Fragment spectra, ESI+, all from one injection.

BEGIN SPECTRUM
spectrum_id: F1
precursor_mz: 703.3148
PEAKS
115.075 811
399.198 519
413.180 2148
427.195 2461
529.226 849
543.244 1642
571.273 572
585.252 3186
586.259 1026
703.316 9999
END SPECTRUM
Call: Neutral losses: C5H8O4 to 571.273. Formula candidates: C38H44FN4O8+ (100% of fragment height). If right, neutral C38H43FN4O8, [M+H]+. Under C38H44FN4O8+: fragments: 543.244 C36H32FN2O2+, 115.075 C6H11O2+. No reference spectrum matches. Retention 4.8 min.

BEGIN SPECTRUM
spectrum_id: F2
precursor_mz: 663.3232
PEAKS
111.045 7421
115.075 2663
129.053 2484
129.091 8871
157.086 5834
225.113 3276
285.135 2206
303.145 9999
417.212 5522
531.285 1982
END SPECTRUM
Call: Low-mass fragments fit 129.091 C7H13O2+, 111.045 C6H7O2+. Formula: undetermined. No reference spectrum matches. Retention 4.8 min.

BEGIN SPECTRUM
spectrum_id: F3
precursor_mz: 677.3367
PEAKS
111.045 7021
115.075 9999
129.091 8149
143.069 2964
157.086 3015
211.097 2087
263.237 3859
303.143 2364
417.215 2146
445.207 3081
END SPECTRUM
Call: Low-mass fragments fit 111.045 C6H7O2+. Formula: undetermined. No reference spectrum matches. Retention 4.8 min.

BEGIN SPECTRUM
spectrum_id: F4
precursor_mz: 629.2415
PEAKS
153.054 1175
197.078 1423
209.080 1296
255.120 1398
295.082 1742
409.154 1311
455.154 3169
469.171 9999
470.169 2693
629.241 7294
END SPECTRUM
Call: Formula: undetermined. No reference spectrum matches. Retention 4.9 min.

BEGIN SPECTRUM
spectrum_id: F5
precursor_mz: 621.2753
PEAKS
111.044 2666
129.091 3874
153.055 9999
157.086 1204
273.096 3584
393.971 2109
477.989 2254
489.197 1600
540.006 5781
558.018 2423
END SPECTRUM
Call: Low-mass fragments fit 157.086 C8H13O3+, 153.055 C8H9O3+, 129.091 C7H13O2+, 111.044 C6H7O2+. Formula: undetermined. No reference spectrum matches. Retention 4.9 min.

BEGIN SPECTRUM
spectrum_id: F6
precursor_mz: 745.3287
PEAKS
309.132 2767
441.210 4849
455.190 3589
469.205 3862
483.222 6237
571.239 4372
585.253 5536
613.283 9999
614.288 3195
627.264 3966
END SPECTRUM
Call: Formula: undetermined. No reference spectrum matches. Retention 4.9 min.

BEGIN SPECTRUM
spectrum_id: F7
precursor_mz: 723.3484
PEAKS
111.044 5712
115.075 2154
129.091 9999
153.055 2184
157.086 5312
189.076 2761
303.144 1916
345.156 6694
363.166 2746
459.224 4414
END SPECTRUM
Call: Low-mass fragments fit 157.086 C8H13O3+, 153.055 C8H9O3+, 129.091 C7H13O2+, 115.075 C6H11O2+, 111.044 C6H7O2+. Formula: undetermined. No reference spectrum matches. Retention 4.9 min.

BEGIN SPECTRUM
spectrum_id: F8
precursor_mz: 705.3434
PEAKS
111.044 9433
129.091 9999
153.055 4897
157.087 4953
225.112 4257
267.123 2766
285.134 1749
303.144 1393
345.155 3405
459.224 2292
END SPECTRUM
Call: Low-mass fragments fit 157.087 C8H13O3+, 153.055 C8H9O3+, 129.091 C7H13O2+, 111.044 C6H7O2+. Formula: undetermined. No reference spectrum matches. Retention 5.0 min.

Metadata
Organism: Coniochaeta discospora
Mass spectrometer: impact HD
Preparation in this study: Fungi grown on Cheerios-based solid medium, extracted, and analysed by LC-MS/MS on a Bruker impact HD QTOF.
Medium: Cheerios-based medium
Material: fungal culture extract
Project: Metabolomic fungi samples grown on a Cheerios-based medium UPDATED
